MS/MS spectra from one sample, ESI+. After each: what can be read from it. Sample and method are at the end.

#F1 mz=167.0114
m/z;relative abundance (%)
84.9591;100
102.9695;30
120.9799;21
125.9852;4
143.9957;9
Likely inorganic or metal-containing ion. Eluted at 3.4 min.

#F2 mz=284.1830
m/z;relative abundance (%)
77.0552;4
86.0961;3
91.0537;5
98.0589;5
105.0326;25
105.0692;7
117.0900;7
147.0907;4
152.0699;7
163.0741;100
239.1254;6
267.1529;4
Ion formula probably C15H26NO4+. Eluted at 3.5 min.

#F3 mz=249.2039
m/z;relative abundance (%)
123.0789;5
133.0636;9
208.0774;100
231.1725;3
Ion formula probably C13H29O4+. A better scan would help confirm this. Much of the strong signal is not assigned to this ion. Eluted at 3.8 min.

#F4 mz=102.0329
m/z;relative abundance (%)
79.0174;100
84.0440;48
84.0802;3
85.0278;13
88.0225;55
The ion is C7H4N+. Another ion of the same compound would help confirm this. Eluted at 3.7 min.

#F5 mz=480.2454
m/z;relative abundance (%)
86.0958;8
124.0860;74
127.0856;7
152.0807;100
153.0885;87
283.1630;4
Ranked ion formulas (unconfirmed): C27H34N3O5+, score 0.57. If right, neutral C27H33N3O5, [M+H]+. If C27H34N3O5+: main product ions: 152.0807 C7H10N3O+, 127.0856 C6H11N2O+, 124.0860 C6H10N3+, 86.0958 C5H12N+. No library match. Eluted at 3.3 min.

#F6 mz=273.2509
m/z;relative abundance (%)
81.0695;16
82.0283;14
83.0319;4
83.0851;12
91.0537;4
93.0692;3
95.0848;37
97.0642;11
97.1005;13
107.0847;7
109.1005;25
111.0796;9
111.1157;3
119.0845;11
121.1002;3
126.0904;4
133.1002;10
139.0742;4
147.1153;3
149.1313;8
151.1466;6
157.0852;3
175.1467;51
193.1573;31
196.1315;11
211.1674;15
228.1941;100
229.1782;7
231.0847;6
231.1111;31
Precursor loses C2H7N to 228.1941. Formula: undetermined. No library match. Eluted at 3.7 min.

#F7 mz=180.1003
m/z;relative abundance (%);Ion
97.9905;4;
110.0591;2;
116.0010;6;
121.0877;2;
124.0745;4;C7H10NO+ (loss of C3H4O)
134.0589;8;C8H8NO+ (loss of C2H6O)
137.0461;3;
138.0901;2;
138.1266;7;
152.0694;9;C8H10NO2+ (loss of C2H4)
165.0772;60;C9H11NO2+•
180.1004;100;C10H14NO2+ precursor
Tentatively ethyl 4-(methylamino)benzoate, CCOC(=O)c1ccc(NC)cc1 (C10H13NO2, [M+H]+). Class: Benzene and substituted derivatives. Eluted at 3.8 min.
Chance of each structure for C10H13NO2 [M+H]+: 60% ethyl 4-(methylamino)benzoate, CCOC(=O)c1ccc(NC)cc1; 4% methyl 4-(dimethylamino)benzoate, COC(=O)c1ccc(N(C)C)cc1; 36% other

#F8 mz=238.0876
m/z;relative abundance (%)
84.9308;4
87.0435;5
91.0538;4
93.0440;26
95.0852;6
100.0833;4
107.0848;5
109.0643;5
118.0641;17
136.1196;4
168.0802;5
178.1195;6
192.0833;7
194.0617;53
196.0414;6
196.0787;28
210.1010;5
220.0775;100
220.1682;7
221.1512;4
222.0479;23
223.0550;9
Precursor loses H2O to 220.0775, C2H2O to 196.0787. Ranked ion formulas (unconfirmed): C12H16NO2S+, score 0.72. If right, neutral C12H15NO2S, [M+H]+. If C12H16NO2S+: fragments: 220.0775 C12H14NOS+, 196.0414 C9H10NO2S+, 194.0617 C10H12NOS+, 192.0833 C11H14NS+, 168.0802 C12H10N+, 118.0641 C8H8N+, 109.0643 C7H9O+, 107.0848 C8H11+, 95.0852 C7H11+, 87.0435 C4H7O2+. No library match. Eluted at 3.5 min.

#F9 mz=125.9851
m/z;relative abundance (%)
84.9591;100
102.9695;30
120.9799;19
Reads as calcium adduct ion (CaC3H4NO2+). Eluted at 3.9 min.

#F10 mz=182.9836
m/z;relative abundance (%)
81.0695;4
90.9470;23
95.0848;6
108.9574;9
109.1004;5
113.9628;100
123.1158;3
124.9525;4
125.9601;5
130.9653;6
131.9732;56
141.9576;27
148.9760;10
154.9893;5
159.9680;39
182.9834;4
Likely inorganic or metal-containing ion. Eluted at 3.9 min.

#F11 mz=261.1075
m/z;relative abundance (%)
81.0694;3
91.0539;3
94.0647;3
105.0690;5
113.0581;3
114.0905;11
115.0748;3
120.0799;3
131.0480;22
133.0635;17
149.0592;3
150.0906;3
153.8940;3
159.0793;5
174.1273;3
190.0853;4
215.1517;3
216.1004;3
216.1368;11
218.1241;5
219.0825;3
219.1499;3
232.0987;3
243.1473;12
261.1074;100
Fragments with one fitting formula: 115.0748 C6H11O2+, 114.0905 C6H12NO+, 105.0690 C8H9+, 94.0647 C6H8N+, 91.0539 C7H7+, 81.0694 C6H9+. Often a marker: 91.0539 (benzyl or tropylium); isomers are possible. Formula: undetermined. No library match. Eluted at 3.3 min.

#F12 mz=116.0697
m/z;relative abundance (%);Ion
88.0751;100;C4H10NO+ (loss of CO)
98.0957;3;
116.0697;45;C5H10NO2+ precursor
C5H10NO2+; most likely C5H9NO2 as [M+H]+. No structure assigned. Eluted at 3.6 min.

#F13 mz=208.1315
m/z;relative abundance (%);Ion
84.9591;22;
102.9694;6;
120.0798;100;C8H10N+ (loss of C4H8O2)
120.9798;3;
143.9957;11;
208.1311;15;C12H18NO2+ precursor
Ion formula probably C12H18NO2+. Eluted at 3.3 min.

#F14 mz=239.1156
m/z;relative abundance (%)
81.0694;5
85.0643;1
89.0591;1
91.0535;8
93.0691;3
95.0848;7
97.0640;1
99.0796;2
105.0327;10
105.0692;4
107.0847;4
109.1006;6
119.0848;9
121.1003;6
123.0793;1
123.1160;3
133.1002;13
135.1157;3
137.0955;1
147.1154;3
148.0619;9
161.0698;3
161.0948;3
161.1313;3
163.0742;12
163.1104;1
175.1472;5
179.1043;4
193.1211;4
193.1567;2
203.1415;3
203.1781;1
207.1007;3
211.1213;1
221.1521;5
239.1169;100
C15H15N2O+; most likely C15H14N2O as [M+H]+. No structure assigned. Eluted at 3.6 min.

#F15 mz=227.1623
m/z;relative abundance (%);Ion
79.0540;16;C6H7+
81.0693;49;C6H9+
83.0849;11;C6H11+
84.9590;24;
85.0643;21;C5H9O+
90.9759;83;
91.0534;38;C7H7+
93.0691;37;C7H9+
95.0847;93;C7H11+
97.0639;26;C6H9O+
105.0694;36;C8H9+
107.0849;43;C8H11+
109.1004;32;C8H13+
111.0795;11;C7H11O+
121.1001;43;C9H13+
125.0952;19;C8H13O+
131.0842;32;C10H11+ (loss of C3H12O3)
133.0999;62;C10H13+ (loss of C3H10O3)
144.0794;21;
147.1152;11;C11H15+ (loss of C2H8O3)
149.0701;9;
149.0949;11;C10H13O+ (loss of C3H10O2)
149.1315;44;C11H17+ (loss of C2H6O3)
153.0536;13;
156.0802;10;
163.0012;27;
163.1472;37;C12H19+ (loss of CH2O2 + H2O)
167.1052;34;C10H15O2+ (loss of C3H8O)
173.1312;74;C13H17+ (loss of 3 H2O)
182.0950;27;
191.1415;55;C13H19O+ (loss of 2 H2O)
199.1203;12;
209.1058;13;
209.1522;100;C13H21O2+ (loss of H2O)
210.0897;21;
210.1835;12;
C13H23O3+; most likely C13H22O3 as [M+H]+. No structure assigned. Eluted at 3.7 min.
Chance of each structure for C13H22O3 [M+H]+: 20% tridecane-2,7,12-trione, CC(=O)CCCCC(=O)CCCCC(C)=O; 80% other

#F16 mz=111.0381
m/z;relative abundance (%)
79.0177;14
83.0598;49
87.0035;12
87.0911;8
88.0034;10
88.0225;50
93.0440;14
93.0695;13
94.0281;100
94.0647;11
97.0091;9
Formula: undetermined. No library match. Eluted at 3.7 min.

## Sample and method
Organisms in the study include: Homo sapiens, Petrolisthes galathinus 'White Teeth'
Instrument: Q Exactive
Study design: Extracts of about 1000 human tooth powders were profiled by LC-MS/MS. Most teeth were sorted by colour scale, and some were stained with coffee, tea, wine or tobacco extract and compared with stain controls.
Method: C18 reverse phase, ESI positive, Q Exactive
Extract: methanol-water (1:1)
Title: phase2 1000 teeth
MassIVE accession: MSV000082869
